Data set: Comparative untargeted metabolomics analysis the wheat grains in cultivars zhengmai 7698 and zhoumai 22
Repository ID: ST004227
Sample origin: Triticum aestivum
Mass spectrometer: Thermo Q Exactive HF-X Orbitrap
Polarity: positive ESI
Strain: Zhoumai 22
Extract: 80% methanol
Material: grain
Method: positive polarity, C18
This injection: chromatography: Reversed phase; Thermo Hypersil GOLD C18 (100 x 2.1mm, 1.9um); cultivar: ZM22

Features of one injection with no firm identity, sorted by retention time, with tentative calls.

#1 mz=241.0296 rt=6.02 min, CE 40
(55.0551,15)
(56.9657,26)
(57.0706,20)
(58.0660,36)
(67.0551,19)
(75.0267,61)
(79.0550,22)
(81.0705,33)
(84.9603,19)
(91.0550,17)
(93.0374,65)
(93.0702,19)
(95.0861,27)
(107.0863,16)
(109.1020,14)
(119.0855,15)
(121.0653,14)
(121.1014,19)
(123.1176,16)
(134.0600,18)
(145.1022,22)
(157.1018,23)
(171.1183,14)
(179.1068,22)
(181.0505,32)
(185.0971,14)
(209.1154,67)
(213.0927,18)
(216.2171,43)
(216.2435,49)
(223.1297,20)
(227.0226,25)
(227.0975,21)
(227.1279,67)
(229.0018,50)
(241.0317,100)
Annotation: Low-mass fragments fit 121.0653 C8H9O+, 93.0702 C7H9+, 91.0550 C7H7+, 79.0550 C6H7+.

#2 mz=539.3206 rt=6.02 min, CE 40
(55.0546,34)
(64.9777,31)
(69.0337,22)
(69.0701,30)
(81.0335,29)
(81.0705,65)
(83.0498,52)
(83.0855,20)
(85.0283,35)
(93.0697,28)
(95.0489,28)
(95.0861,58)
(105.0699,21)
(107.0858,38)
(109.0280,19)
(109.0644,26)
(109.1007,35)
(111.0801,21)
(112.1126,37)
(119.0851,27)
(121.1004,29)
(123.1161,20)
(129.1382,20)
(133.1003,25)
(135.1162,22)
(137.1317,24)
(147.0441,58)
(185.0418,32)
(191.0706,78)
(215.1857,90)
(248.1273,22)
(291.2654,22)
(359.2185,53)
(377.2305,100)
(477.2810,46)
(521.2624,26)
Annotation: Low-mass fragments fit 112.1126 C7H14N+, 107.0858 C8H11+, 105.0699 C8H9+, 95.0861 C7H11+, 93.0697 C7H9+, 85.0283 C4H5O2+, 83.0855 C6H11+, 83.0498 C5H7O+, 81.0705 C6H9+, 81.0335 C5H5O+, 69.0701 C5H9+, 69.0337 C4H5O+, 55.0546 C4H7+. The spectrum may be mixed.

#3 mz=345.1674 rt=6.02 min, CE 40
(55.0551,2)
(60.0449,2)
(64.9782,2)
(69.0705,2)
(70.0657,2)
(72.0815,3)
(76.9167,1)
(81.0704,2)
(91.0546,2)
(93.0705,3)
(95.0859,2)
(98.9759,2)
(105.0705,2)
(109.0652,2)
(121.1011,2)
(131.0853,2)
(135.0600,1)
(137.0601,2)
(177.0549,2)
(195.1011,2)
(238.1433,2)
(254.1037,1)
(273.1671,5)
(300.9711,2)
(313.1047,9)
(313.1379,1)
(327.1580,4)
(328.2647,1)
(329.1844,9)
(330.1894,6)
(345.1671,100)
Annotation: Neutral losses: H2O to 327.1580, C3H9NO2 to 254.1037. Low-mass fragments fit 131.0853 C10H11+, 121.1011 C9H13+, 109.0652 C7H9O+, 105.0705 C8H9+, 95.0859 C7H11+, 93.0705 C7H9+, 91.0546 C7H7+, 81.0704 C6H9+, 72.0815 C4H10N+, 70.0657 C4H8N+, 69.0705 C5H9+, 60.0449 C2H6NO+.

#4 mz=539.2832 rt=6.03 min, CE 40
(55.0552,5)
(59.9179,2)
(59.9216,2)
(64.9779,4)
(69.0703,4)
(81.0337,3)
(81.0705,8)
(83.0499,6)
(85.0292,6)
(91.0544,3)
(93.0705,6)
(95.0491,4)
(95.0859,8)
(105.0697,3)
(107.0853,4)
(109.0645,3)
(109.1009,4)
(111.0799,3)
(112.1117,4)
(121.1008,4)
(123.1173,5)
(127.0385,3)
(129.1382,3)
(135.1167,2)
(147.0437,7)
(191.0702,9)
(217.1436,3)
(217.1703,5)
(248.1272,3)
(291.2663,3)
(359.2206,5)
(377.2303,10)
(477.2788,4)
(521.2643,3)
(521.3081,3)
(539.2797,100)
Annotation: Neutral losses: C6H10O5 to 377.2303, C6H12O6 to 359.2206. Low-mass fragments fit 135.1167 C10H15+, 123.1173 C9H15+, 109.1009 C8H13+, 107.0853 C8H11+, 105.0697 C8H9+, 95.0859 C7H11+, 95.0491 C6H7O+, 93.0705 C7H9+, 91.0544 C7H7+, 85.0292 C4H5O2+, 83.0499 C5H7O+, 81.0705 C6H9+, 81.0337 C5H5O+, 69.0703 C5H9+. The spectrum may be mixed.

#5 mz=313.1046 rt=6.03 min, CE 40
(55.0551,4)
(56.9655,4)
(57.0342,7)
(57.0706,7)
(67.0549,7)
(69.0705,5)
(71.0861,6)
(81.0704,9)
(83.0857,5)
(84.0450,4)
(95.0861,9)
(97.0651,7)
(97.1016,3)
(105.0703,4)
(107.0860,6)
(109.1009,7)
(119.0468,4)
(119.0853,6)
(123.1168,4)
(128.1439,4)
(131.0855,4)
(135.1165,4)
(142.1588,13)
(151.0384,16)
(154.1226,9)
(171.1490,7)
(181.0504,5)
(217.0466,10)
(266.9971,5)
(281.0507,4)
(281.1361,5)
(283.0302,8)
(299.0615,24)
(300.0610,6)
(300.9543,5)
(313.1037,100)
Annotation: Low-mass fragments fit 131.0855 C10H11+, 123.1168 C9H15+, 119.0853 C9H11+, 109.1009 C8H13+, 107.0860 C8H11+, 105.0703 C8H9+, 97.1016 C7H13+, 97.0651 C6H9O+, 95.0861 C7H11+, 84.0450 C4H6NO+, 83.0857 C6H11+, 81.0704 C6H9+, 71.0861 C5H11+, 69.0705 C5H9+, 67.0549 C5H7+, 57.0706 C4H9+, 57.0342 C3H5O+. The spectrum may be mixed.

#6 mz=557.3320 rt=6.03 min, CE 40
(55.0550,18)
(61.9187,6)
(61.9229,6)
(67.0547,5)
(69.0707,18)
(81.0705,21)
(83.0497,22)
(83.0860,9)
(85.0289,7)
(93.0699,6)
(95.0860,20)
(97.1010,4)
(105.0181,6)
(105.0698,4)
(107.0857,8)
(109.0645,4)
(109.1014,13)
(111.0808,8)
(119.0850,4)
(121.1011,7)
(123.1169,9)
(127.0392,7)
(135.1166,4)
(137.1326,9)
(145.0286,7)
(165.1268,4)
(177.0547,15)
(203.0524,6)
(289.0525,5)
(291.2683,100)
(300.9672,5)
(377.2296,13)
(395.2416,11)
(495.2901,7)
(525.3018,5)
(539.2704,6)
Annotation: Ranked ion formulas (unconfirmed): C29H49O10+ (87% of fragment height). Under C29H49O10+: assigned ions: 291.2683 C20H35O+, 177.0547 C10H9O3+, 145.0286 C9H5O2+, 137.1326 C10H17+, 135.1166 C10H15+, 127.0392 C6H7O3+, 123.1169 C9H15+, 121.1011 C9H13+, 119.0850 C9H11+, 111.0808 C7H11O+, 109.1014 C8H13+, 109.0645 C7H9O+, 107.0857 C8H11+, 105.0698 C8H9+, 105.0181 C3H5O4+, 97.1010 C7H13+, 95.0860 C7H11+, 93.0699 C7H9+, 85.0289 C4H5O2+, 83.0860 C6H11+, 83.0497 C5H7O+, 81.0705 C6H9+, 69.0707 C5H9+, 67.0547 C5H7+, 55.0550 C4H7+. The spectrum may be mixed.

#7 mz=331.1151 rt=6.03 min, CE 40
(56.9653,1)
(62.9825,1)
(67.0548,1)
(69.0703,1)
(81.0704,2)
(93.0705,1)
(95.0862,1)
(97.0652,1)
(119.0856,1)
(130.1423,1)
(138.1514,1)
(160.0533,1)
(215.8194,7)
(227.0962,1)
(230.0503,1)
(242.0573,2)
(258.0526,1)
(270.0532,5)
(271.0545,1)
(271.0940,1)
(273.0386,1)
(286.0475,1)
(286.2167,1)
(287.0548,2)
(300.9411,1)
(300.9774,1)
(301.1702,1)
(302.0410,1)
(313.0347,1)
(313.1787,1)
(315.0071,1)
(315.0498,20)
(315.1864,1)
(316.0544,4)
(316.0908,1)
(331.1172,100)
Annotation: Tentative composition C16H20NaO6+. The spectrum may be mixed.

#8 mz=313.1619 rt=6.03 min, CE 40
(55.0549,1) [C4H7+]
(56.9658,1)
(57.0707,3) [C4H9+]
(64.9777,1)
(67.0547,2) [C5H7+]
(69.0705,2) [C5H9+]
(71.0860,2) [C5H11+]
(81.0704,2) [C6H9+]
(83.0862,1) [C6H11+]
(84.0447,2)
(85.1017,1) [C6H13+]
(93.0702,1) [C7H9+]
(95.0861,2) [C7H11+]
(97.0650,1) [C6H9O+]
(98.9751,1)
(105.0698,1) [C8H9+]
(107.0862,1) [C8H11+]
(109.1013,2) [C8H13+]
(119.0464,1) [C6H8NaO+ (C8H18O5 lost)]
(119.0858,1) [C9H11+ (C5H15NaO6 lost)]
(123.1167,1) [C9H15+ (C5H11NaO6 lost)]
(128.1432,1)
(130.0500,1)
(135.1166,1) [C10H15+ (C4H11NaO6 lost)]
(142.1591,3)
(151.0391,3) [C8H7O3+ (C6H19NaO3 lost)]
(154.1226,2)
(171.1492,3)
(217.0478,1)
(266.9989,1)
(281.1350,1)
(283.0296,1)
(299.0608,4)
(300.9423,2)
(300.9867,2)
(313.1616,100) [precursor]
Annotation: Tentative composition C14H26NaO6+. Another ion of the same compound would help confirm this. Confidence 0.85. The spectrum may be mixed.

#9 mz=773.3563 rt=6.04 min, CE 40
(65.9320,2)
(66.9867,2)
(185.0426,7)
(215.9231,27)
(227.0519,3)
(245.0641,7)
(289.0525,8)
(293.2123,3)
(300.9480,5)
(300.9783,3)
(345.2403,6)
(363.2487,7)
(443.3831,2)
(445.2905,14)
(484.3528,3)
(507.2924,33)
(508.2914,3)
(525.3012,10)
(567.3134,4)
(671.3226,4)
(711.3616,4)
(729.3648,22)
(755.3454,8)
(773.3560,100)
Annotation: C35H58NaO17+; most likely C35H58O17 as [M+Na]+. No structure assigned.

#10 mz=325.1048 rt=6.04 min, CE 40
(55.0550,9) [C4H7+]
(57.0707,5) [C4H9+]
(67.0549,8) [C5H7+]
(69.0706,15) [C5H9+]
(71.0498,3) [C4H7O+]
(79.0549,4) [C6H7+]
(81.0704,21) [C6H9+]
(83.0497,6) [C5H7O+]
(83.0861,8) [C6H11+]
(91.0546,5) [C7H7+]
(93.0704,17) [C7H9+]
(95.0497,9) [C6H7O+]
(95.0860,18) [C7H11+]
(97.0651,3) [C6H9O+]
(97.1014,5) [C7H13+]
(105.0701,6) [C8H9+]
(107.0860,10) [C8H11+]
(109.0648,6) [C7H9O+]
(109.1016,11) [C8H13+]
(111.0806,5) [C7H11O+]
(119.0855,5) [C9H11+]
(121.1015,9) [C9H13+]
(123.1169,9) [C9H15+]
(127.0758,5) [C7H11O2+ (C10H7NaO3 lost)]
(133.1012,5) [C10H13+ (C7H5NaO5 lost)]
(135.1168,6) [C10H15+ (C7H3NaO5 lost)]
(137.1327,3)
(145.1015,4) [C11H13+ (C6H5NaO5 lost)]
(147.1166,5) [C11H15+ (C6H3NaO5 lost)]
(149.1327,5)
(273.1841,5)
(289.2533,6)
(290.2118,4)
(307.1899,4)
(307.2631,14)
(325.1051,100) [precursor]
Annotation: C17H18NaO5+; most likely C17H18O5 as [M+Na]+. No structure assigned. Confidence 0.80. The spectrum may be mixed.

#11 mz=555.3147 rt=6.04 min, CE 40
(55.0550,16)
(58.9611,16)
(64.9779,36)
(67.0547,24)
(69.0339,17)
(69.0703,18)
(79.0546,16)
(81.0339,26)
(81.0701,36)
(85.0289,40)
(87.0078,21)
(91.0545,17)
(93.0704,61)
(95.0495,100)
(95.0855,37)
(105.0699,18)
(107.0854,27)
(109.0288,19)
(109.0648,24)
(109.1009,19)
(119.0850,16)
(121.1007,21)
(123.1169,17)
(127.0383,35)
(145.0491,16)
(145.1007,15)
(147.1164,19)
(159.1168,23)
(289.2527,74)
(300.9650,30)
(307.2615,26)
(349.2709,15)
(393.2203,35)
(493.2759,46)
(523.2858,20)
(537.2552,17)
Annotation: Low-mass fragments fit 159.1168 C12H15+, 123.1169 C9H15+, 109.1009 C8H13+, 109.0648 C7H9O+, 109.0288 C6H5O2+, 107.0854 C8H11+, 105.0699 C8H9+, 95.0855 C7H11+, 95.0495 C6H7O+, 93.0704 C7H9+, 91.0545 C7H7+, 87.0078 C3H3O3+, 85.0289 C4H5O2+, 81.0701 C6H9+, 81.0339 C5H5O+, 79.0546 C6H7+, 69.0703 C5H9+, 69.0339 C4H5O+, 67.0547 C5H7+. The spectrum may be mixed.

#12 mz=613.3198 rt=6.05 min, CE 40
(61.9647,1)
(79.0617,1)
(185.0439,1)
(203.0533,2) [C6H12NaO6+]
(219.8778,2)
(219.9039,2)
(227.0527,1)
(229.0339,1)
(245.0635,11) [C8H14NaO7+]
(271.0437,1)
(289.0226,1)
(289.0531,28) [C9H14NaO9+]
(300.9682,1)
(329.2439,1)
(347.2562,16) [C20H36NaO3+]
(348.2600,1)
(365.2655,13)
(497.2356,2) [C23H38NaO10+ (C6H12O2 lost)]
(509.3129,1)
(527.3202,3) [C26H48NaO9+ (C3H2O3 lost)]
(551.3214,2) [C28H48NaO9+ (CH2O3 lost)]
(569.3293,14) [C28H50NaO10+ (CO2 lost)]
(570.3260,1)
(577.2996,2)
(595.3093,18) [C29H48NaO11+ (H2O lost)]
(596.3105,1)
(613.3199,100) [precursor]
Annotation: C29H50NaO12+; most likely C29H50O12 as [M+Na]+. No structure assigned. Confidence 0.78.

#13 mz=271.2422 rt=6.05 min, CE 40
(55.0550,8) [C4H7+]
(67.0548,7) [C5H7+]
(69.0706,12) [C5H9+]
(81.0705,16) [C6H9+ (C14H22 lost)]
(83.0857,5) [C6H11+ (C14H20 lost)]
(91.0543,6) [C7H7+ (C13H24 lost)]
(93.0704,14) [C7H9+ (C13H22 lost)]
(95.0859,16) [C7H11+ (C13H20 lost)]
(105.0703,14) [C8H9+ (C12H22 lost)]
(107.0859,13) [C8H11+ (C12H20 lost)]
(109.1014,14) [C8H13+ (C12H18 lost)]
(119.0858,16) [C9H11+ (C11H20 lost)]
(121.1013,10) [C9H13+ (C11H18 lost)]
(123.1170,7) [C9H15+ (C11H16 lost)]
(131.0861,11) [C10H11+ (C10H20 lost)]
(133.1012,11) [C10H13+ (C10H18 lost)]
(135.0024,6)
(135.1167,6) [C10H15+ (C10H16 lost)]
(145.0647,5)
(145.1012,15) [C11H13+ (C9H18 lost)]
(147.1168,13) [C11H15+ (C9H16 lost)]
(159.0808,8)
(159.1170,16) [C12H15+ (C8H16 lost)]
(161.1327,10) [C12H17+ (C8H14 lost)]
(173.1328,10) [C13H17+ (C7H14 lost)]
(175.0753,6)
(175.1479,8) [C13H19+ (C7H12 lost)]
(181.1057,5)
(187.1478,6) [C14H19+ (C6H12 lost)]
(190.1119,9)
(201.0909,7)
(201.1636,7) [C15H21+ (C5H10 lost)]
(214.1252,20)
(215.1790,10)
(253.1571,5)
(271.2413,100) [precursor]
Annotation: Ion formula C20H31+; adduct and structure open. Confidence 1.00. The spectrum may be mixed.

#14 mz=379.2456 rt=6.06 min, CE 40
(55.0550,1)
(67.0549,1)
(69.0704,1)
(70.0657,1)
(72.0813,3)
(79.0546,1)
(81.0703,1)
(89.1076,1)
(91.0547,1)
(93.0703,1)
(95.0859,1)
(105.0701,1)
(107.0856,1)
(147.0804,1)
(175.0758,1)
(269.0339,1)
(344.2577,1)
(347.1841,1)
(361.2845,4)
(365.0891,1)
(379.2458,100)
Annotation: Low-mass fragments fit 107.0856 C8H11+, 105.0701 C8H9+, 95.0859 C7H11+, 93.0703 C7H9+, 91.0547 C7H7+, 89.1076 C4H13N2+, 81.0703 C6H9+, 79.0546 C6H7+, 72.0813 C4H10N+, 70.0657 C4H8N+, 69.0704 C5H9+, 67.0549 C5H7+, 55.0550 C4H7+.

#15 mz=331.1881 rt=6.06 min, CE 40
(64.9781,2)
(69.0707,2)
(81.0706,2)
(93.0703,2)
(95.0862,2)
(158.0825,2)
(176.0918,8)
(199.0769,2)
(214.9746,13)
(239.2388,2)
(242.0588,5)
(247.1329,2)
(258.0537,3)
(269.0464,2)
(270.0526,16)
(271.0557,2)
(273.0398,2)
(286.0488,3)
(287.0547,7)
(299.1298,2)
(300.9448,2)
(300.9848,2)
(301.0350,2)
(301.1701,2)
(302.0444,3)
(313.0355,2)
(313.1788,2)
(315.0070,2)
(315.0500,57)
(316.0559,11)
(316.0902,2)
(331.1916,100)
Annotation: Tentative composition C18H28NaO4+. A better scan would help confirm this. The spectrum may be mixed.

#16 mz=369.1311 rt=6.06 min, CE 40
(64.9781,4)
(67.0547,2) [C5H7+]
(69.0343,2) [C4H5O+]
(70.0658,2)
(81.0341,4) [C5H5O+]
(81.0707,2) [C6H9+]
(85.0292,2) [C4H5O2+]
(91.0547,7) [C7H7+]
(93.0702,3) [C7H9+]
(95.0859,2) [C7H11+]
(109.0286,2) [C6H5O2+]
(119.0494,9) [C8H7O+]
(147.0442,9) [C9H7O2+]
(175.0391,19) [C10H7O3+ (C9H15NaO3 lost)]
(207.0654,36) [C11H11O4+ (C8H11NaO2 lost)]
(208.0698,2)
(300.9531,3)
(322.2388,2)
(334.2389,2)
(351.1098,10)
(351.2147,3)
(351.2650,2)
(369.1313,100) [precursor]
Annotation: Tentative composition C19H22NaO6+. This spectrum alone may not be enough to confirm it. Confidence 0.67. The spectrum may be mixed.
Candidates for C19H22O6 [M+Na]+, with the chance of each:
  CCC(C)C(=O)OC1c2c(ccc3ccc(=O)oc23)OC(C)(C)C1O, p=0.05
  CC(C)CC(=O)OC1c2c(ccc3ccc(=O)oc23)OC(C)(C)C1O, p=0.03
  CCC(C)C(=O)OC1C(O)c2c(ccc3ccc(=O)oc23)OC1(C)C, p=0.03
  something else, p=0.89
